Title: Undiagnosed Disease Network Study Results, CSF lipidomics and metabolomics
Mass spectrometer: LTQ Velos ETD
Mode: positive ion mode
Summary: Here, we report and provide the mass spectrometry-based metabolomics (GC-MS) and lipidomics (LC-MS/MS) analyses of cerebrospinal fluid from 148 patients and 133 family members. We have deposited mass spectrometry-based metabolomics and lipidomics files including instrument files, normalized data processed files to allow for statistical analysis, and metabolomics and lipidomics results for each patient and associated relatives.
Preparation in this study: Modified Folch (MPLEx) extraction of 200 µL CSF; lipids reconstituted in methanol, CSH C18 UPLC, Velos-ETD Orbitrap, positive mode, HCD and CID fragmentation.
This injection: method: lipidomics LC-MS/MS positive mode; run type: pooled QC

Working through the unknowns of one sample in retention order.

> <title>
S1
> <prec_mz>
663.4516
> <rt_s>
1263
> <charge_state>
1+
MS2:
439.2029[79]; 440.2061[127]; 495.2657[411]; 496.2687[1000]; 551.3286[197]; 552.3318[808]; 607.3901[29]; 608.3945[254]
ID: Tentatively Tris(2,4-di-tert-butylphenyl)phosphate, CC(C)(C)c1ccc(OP(=O)(Oc2ccc(C(C)(C)C)cc2C(C)(C)C)Oc2ccc(C(C)(C)C)cc2C(C)(C)C)c(C(C)(C)C)c1 (C42H63O4P, [M+H]+).

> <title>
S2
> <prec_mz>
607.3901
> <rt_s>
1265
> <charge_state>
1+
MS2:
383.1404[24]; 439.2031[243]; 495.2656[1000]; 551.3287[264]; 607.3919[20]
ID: C38H56O4P+; most likely C38H55O4P as [M+H]+. No structure assigned. Likely class: Organic phosphoric acids and derivatives.
Fragment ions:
- 607.3919 precursor
- 551.3287 C34H48O4P+ (C4H8 lost)
- 495.2656 C30H40O4P+
- 439.2031 C26H32O4P+
Possible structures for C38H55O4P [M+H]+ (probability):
- CC(C)(C)c1ccc(OP(=O)(Oc2ccc(C(C)(C)C)cc2C(C)(C)C)Oc2ccc(C(C)(C)C)cc2C(C)(C)C)cc1 (in silico) (16%)
- (2-tert-butylphenyl) bis(2,4-ditert-butylphenyl) phosphate, CC(C)(C)c1ccc(OP(=O)(Oc2ccccc2C(C)(C)C)Oc2ccc(C(C)(C)C)cc2C(C)(C)C)c(C(C)(C)C)c1 (4%)
- something else (80%)

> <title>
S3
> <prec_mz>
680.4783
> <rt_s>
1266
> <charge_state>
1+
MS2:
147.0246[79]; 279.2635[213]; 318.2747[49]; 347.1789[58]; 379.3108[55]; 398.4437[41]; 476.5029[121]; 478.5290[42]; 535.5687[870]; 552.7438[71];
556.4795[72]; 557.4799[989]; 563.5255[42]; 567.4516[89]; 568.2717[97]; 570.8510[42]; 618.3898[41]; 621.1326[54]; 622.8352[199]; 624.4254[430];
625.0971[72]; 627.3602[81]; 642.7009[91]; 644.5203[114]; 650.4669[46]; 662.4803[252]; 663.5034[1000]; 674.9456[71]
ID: Tentative composition C42H67NO4P+. This ion alone may not settle the call.

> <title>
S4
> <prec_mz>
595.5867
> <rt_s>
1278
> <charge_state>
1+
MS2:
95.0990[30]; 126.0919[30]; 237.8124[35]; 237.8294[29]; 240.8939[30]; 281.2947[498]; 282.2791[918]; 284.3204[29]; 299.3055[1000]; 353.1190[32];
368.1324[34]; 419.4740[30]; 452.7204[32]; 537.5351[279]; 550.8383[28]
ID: Ranked ion formulas (unconfirmed): C36H75N4O2+ (score 0.39, explains 62%).

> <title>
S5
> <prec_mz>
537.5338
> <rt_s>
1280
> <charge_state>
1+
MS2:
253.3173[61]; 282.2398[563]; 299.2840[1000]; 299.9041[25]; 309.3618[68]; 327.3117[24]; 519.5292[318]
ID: Tentative composition C34H69N2O2+. This scan alone may not settle the call.

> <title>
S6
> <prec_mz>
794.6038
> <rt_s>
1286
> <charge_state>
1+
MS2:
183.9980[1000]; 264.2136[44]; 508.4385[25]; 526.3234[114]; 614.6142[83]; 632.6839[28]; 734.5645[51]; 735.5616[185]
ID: Tentative composition C46H85NO7P+. This scan alone may not settle the call. Much of the strong signal is not assigned to this ion.

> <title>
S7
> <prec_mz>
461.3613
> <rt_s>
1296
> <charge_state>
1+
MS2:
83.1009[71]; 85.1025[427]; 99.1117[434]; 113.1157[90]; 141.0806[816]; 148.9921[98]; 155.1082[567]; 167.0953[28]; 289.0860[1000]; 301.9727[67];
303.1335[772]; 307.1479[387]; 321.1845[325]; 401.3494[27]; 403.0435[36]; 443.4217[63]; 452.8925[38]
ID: Ion formula C29H49O4+; adduct and structure open. This scan alone may not settle the call. Much of the strong signal is not assigned to this ion.

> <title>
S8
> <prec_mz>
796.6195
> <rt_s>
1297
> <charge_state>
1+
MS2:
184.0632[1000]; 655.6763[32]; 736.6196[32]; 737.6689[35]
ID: Tentative composition C46H87NO7P+. This scan alone may not settle the call.

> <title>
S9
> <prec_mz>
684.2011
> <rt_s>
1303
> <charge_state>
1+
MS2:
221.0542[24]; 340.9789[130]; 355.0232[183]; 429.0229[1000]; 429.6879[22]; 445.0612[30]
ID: Likely siloxane background ion. This scan alone may not settle the call.

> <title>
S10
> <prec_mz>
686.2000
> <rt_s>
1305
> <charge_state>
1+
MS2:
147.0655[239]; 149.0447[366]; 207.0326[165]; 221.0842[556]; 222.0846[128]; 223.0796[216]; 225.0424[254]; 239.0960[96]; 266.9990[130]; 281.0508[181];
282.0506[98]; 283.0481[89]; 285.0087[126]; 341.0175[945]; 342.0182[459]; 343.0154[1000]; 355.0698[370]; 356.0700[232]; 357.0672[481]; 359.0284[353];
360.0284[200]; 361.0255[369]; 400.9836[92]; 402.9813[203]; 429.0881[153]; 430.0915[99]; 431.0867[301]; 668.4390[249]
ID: Fragments with one fitting formula: 149.0447 C5H9O5+, 147.0655 C6H11O4+.

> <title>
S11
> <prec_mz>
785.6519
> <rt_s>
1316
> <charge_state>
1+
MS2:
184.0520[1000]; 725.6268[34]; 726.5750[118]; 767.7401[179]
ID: Probably SM 40:2;O2, C45H89N2O6P, as [M+H]+. This scan alone may not settle the call.

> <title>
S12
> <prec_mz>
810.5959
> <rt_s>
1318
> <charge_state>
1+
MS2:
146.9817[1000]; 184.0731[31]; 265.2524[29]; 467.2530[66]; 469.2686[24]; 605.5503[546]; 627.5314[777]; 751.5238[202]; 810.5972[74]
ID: Ion formula C44H86NNaO8P+; adduct and structure open. This scan alone may not settle the call.
Fragment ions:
- 810.5972 precursor
- 751.5238 C41H77NaO8P+ (C3H9N lost)
- 627.5314 C39H72NaO4+
- 605.5503 C39H73O4+
- 467.2530 C23H41NaO6P+
- 146.9817 C2H5NaO4P+

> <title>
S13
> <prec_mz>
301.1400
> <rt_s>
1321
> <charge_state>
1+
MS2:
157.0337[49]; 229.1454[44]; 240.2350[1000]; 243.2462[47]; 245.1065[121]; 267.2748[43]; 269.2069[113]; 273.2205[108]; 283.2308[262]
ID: Ion formula C16H22NaO4+; adduct and structure open. This ion alone may not settle the call.

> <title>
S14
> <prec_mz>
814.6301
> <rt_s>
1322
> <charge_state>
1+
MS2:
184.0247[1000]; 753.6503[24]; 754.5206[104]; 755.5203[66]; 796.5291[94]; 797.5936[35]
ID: C46H89NO8P+; most likely C46H88NO8P as [M+H]+. No structure assigned. Likely class: Glycerophospholipids. This scan alone may not settle the call.
Fragment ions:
- 184.0247 C7H6NO5+

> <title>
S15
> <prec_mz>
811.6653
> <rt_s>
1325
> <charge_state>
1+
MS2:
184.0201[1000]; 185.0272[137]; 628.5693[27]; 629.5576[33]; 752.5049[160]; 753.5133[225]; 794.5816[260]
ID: Tentative composition C47H92N2O6P+. This scan alone may not settle the call.

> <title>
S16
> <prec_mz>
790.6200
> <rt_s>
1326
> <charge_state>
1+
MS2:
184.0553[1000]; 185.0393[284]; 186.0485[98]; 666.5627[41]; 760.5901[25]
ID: Tentative composition C44H87NO8P+. What was isolated is the M+2 isotope of that ion.

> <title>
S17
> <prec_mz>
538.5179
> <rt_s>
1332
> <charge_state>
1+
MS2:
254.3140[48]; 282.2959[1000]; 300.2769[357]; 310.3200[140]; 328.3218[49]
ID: Ion formula C34H68NO3+; adduct and structure open. This scan alone may not settle the call. Much of the strong signal is not assigned to this ion.

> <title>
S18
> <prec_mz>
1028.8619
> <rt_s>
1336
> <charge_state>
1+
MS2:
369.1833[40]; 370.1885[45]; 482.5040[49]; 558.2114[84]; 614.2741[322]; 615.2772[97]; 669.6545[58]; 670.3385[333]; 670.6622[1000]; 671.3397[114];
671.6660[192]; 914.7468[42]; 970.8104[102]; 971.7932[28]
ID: Tentative composition C67H114NO6+. This scan alone may not settle the call.

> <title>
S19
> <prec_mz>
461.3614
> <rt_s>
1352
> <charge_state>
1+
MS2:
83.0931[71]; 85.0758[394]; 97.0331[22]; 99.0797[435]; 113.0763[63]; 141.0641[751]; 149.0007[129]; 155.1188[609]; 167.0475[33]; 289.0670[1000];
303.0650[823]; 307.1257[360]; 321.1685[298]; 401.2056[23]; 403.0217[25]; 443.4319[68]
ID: Ion formula C29H49O4+; adduct and structure open. This scan alone may not settle the call. Much of the strong signal is not assigned to this ion.
